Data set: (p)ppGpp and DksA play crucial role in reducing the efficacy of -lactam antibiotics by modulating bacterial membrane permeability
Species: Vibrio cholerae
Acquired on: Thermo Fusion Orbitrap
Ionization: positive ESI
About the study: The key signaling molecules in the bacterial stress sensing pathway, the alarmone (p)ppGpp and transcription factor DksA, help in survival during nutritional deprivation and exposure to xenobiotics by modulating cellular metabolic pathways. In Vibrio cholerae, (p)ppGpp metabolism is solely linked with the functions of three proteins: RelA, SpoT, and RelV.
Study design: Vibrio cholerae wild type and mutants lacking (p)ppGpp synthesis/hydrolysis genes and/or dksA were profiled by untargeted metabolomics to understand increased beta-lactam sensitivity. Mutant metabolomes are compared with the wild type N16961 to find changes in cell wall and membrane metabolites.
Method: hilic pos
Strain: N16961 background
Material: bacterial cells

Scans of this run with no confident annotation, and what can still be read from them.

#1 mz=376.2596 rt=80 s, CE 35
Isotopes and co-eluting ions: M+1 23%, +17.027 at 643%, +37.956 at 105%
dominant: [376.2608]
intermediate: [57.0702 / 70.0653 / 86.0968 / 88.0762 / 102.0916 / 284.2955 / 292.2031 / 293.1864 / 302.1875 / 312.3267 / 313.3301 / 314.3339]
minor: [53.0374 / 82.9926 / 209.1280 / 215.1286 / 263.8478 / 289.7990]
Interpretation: The ion is C21H34N3O3+. This scan alone may not settle the call. Estimated probability 0.93.
Peak assignments: 57.0702 C4H9+; 70.0653 C4H8N+; 86.0968 C5H12N+; 88.0762 C4H10NO+; 102.0916 C5H12NO+; 292.2031 C16H26N3O2+; 293.1864 C16H25N2O3+; 302.1875 C17H24N3O2+; 376.2608 C21H34N3O3+ precursor

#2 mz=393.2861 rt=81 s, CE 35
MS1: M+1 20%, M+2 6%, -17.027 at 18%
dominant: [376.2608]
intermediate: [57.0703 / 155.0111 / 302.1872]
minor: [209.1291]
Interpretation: Tentatively CC(C)(C)C(=O)Nc1cc(NC(=O)C(C)(C)C)cc(NC(=O)C(C)(C)C)c1 or a related isomer (C21H33N3O3, [M+NH4]+). Class: Benzene and substituted derivatives. Estimated probability 0.51.
Structure candidates for C21H33N3O3 [M+NH4]+, most likely first: CC(C)(C)C(=O)Nc1cc(NC(=O)C(C)(C)C)cc(NC(=O)C(C)(C)C)c1, p=0.36; something else, p=0.64
Peak assignments: 57.0703 C4H9+; 209.1291 C11H17N2O2+; 376.2608 C21H34N3O3+

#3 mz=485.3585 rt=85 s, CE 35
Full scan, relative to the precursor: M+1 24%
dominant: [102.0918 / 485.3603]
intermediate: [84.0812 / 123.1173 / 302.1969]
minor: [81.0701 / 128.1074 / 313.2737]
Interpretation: Likely CC1(C)CC(OC(=O)CCC(=O)OC2CC(C)(C)N(CCO)C(C)(C)C2)CC(C)(C)N1CCO (C26H48N2O6, [M+H]+). Class: Piperidines. Estimated probability 0.72.
Structure candidates for C26H48N2O6 [M+H]+, most likely first: CC1(C)CC(OC(=O)CCC(=O)OC2CC(C)(C)N(CCO)C(C)(C)C2)CC(C)(C)N1CCO, p=0.72; CCON1C(C)(C)CC(OC(=O)CCC(=O)OC2CC(C)(C)N(OCC)C(C)(C)C2)CC1(C)C, p=0.04; something else, p=0.24
Peak assignments: 81.0701 C6H9+; 84.0812 C5H10N+ tetrahydropyridinium (piperidine type); 102.0918 C5H12NO+; 123.1173 C9H15+; 128.1074 C7H14NO+; 302.1969 C15H28NO5+ from *OC(=O)CCC(=O)OC1CC(C)(C)N(CCO)C(C)(C)C1; 485.3603 C26H49N2O6+ precursor

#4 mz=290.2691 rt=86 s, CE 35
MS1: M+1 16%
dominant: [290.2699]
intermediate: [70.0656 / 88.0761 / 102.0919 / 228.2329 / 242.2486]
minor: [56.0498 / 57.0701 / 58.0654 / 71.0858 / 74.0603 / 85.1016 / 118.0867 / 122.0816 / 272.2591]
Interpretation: Tentative composition C16H36NO3+. This scan alone may not settle the call. Estimated probability 0.82.
Peak assignments: 56.0498 C3H6N+; 57.0701 C4H9+; 58.0654 C3H8N+; 70.0656 C4H8N+; 71.0858 C5H11+; 74.0603 C3H8NO+; 85.1016 C6H13+; 88.0761 C4H10NO+; 102.0919 C5H12NO+; 118.0867 C5H12NO2+; 122.0816 C4H12NO3+; 228.2329 C14H30NO+; 242.2486 C15H32NO+; 272.2591 C16H34NO2+; 290.2699 C16H36NO3+ precursor

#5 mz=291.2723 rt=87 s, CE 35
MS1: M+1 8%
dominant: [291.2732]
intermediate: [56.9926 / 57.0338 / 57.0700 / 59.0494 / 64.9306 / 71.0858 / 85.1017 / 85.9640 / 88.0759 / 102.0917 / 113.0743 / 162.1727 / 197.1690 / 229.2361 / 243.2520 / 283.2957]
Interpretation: Tentative composition C16H36NO3+. The selected precursor is its M+1 isotope peak. Estimated probability 0.79.

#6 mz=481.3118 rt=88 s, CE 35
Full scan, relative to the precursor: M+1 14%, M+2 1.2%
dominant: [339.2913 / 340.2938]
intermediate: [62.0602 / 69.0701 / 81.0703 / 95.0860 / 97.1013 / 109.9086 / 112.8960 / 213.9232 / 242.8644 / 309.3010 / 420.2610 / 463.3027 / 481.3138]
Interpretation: The ion is C23H47NO7P+. The selected precursor is its M+1 isotope peak.

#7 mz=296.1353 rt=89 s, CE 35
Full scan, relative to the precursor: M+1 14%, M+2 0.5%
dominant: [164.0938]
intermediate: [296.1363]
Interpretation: Likely formula C12H17N5O4 ([M+H]+, ion C12H18N5O4+). This scan alone may not settle the call. Estimated probability 0.71.
Structure candidates for C12H17N5O4 [M+H]+, most likely first: N6,N6-Dimethyladenosine, CN(C)c1ncnc2c1ncn2C1OC(CO)C(O)C1O, p=0.35; n6-ethyladenosine, CCNc1ncnc2c1ncn2C1OC(CO)C(O)C1O, p=0.04; something else, p=0.61
Peak assignments: 164.0938 C7H10N5+; 296.1363 C12H18N5O4+ precursor

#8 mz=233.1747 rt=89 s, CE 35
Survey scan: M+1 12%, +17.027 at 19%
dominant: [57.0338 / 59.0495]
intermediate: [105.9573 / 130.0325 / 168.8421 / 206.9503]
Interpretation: Tentative composition C12H25O4+. Estimated probability 0.89.
Peak assignments: 57.0338 C3H5O+; 59.0495 C3H7O+

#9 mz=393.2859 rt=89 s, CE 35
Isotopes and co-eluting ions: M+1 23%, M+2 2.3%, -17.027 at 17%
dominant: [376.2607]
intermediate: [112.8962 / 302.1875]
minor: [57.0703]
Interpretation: Tentatively CC(C)(C)C(=O)Nc1cc(NC(=O)C(C)(C)C)cc(NC(=O)C(C)(C)C)c1 or a related isomer (C21H33N3O3, [M+NH4]+). Class: Benzene and substituted derivatives. Estimated probability 0.51.
Structure candidates for C21H33N3O3 [M+NH4]+, most likely first: CC(C)(C)C(=O)Nc1cc(NC(=O)C(C)(C)C)cc(NC(=O)C(C)(C)C)c1, p=0.36; something else, p=0.64
Peak assignments: 57.0703 C4H9+; 376.2607 C21H34N3O3+

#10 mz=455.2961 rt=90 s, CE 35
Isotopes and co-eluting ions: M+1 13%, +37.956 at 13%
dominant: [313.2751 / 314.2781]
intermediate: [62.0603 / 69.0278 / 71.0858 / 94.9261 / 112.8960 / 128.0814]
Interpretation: The ion is C21H45NO7P+. The selected precursor is its M+1 isotope peak.

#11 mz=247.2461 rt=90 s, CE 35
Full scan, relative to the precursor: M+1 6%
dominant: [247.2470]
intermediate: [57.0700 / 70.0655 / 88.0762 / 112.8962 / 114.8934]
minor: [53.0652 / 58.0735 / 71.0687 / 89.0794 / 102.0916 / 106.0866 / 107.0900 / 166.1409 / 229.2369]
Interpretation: The ion is C14H32NO2+. The selected precursor is its M+1 isotope peak.

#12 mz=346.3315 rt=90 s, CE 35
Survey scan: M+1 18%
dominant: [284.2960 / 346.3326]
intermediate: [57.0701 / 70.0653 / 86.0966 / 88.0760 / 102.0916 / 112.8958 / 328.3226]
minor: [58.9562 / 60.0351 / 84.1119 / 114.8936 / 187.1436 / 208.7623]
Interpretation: Tentatively 2-[2-(2-hydroxyethoxy)ethyl-tetradecylamino]ethanol, CCCCCCCCCCCCCCN(CCO)CCOCCO or a related isomer (C20H43NO3, [M+H]+). Class: Organonitrogen compounds. Estimated probability 0.67.
Structure candidates for C20H43NO3 [M+H]+, most likely first: 2-[2-(2-hydroxyethoxy)ethyl-tetradecylamino]ethanol, CCCCCCCCCCCCCCN(CCO)CCOCCO, p=0.67; something else, p=0.33
Peak assignments: 57.0701 C4H9+; 70.0653 C4H8N+; 86.0966 C5H12N+; 88.0760 C4H10NO+; 102.0916 C5H12NO+; 284.2960 C18H38NO+; 328.3226 C20H42NO2+; 346.3326 C20H44NO3+ precursor

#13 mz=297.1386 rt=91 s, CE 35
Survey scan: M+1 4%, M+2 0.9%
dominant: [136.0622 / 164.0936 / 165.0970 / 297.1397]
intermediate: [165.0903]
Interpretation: Likely formula C12H17N5O4 ([M+H]+, ion C12H18N5O4+). The selected precursor is its M+1 isotope peak. Estimated probability 0.71.

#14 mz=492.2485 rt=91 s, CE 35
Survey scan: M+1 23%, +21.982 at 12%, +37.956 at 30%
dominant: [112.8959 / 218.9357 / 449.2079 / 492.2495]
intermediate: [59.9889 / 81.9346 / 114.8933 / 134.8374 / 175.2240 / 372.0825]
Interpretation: Tentative composition C21H44KNO7P+. This ion alone may not settle the call. Much of the strong signal is not assigned to this ion.

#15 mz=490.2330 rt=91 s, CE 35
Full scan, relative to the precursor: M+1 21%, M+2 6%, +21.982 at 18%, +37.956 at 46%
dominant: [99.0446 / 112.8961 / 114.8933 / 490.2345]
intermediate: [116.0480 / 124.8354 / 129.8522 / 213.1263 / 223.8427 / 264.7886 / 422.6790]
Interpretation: Tentative composition C21H42KNO7P+. This ion alone may not settle the call.
